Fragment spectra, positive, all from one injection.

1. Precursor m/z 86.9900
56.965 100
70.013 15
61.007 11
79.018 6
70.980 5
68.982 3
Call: Reads as inorganic or metal-containing ion. Estimated probability 0.80. Retention 1.0 min.

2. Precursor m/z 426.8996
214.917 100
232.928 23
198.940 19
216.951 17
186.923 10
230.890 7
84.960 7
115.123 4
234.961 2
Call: Reads as inorganic or metal-containing ion. Estimated probability 0.80. Retention 1.0 min.

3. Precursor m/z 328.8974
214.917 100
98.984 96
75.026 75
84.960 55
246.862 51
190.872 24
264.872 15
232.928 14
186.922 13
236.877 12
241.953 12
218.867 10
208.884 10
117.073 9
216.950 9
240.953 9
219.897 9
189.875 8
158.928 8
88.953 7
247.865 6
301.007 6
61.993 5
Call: Reads as inorganic or metal-containing ion. Estimated probability 0.80. Retention 1.0 min.

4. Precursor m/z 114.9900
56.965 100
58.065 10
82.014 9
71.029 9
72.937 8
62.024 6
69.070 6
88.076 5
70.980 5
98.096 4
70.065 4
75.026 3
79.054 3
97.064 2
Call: No annotation. Retention 1.0 min.

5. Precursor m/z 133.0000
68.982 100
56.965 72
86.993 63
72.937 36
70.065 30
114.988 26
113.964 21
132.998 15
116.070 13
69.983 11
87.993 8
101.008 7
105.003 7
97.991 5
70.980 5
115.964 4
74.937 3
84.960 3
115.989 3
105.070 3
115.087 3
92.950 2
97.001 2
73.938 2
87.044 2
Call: Reads as magnesium adduct ion (MgC2H5O5+). This scan alone may not settle the call. Estimated probability 0.62. Retention 1.0 min.

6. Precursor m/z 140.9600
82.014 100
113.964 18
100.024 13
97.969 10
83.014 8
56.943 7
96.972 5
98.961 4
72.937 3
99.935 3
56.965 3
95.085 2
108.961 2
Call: Reads as inorganic or metal-containing ion. This scan alone may not settle the call. Estimated probability 0.57. Retention 1.0 min.

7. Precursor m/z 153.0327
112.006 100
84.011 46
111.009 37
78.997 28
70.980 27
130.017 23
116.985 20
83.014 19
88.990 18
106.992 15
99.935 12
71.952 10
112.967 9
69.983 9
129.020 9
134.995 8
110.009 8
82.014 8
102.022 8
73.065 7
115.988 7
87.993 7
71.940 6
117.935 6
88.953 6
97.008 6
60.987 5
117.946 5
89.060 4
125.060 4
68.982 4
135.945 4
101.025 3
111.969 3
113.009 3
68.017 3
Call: Losses from the precursor: C2H6O to 106.992. Small ions: 83.014 C4H3O2+. Retention 1.0 min.

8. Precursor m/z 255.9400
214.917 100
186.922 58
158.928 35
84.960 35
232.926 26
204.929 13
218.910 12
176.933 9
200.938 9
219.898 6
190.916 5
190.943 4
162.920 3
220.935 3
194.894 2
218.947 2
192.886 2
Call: Reads as inorganic or metal-containing ion. Estimated probability 0.80. Retention 1.0 min.

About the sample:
The study covers: Bacteria, Fungi
Instrument: Q Exactive Plus
This injection: method: reverse phase LC-MS/MS, Q Exactive Plus; material: surface swab extract (ethanol) of wetted wood coupon; extract: ethanol swab extract
Title: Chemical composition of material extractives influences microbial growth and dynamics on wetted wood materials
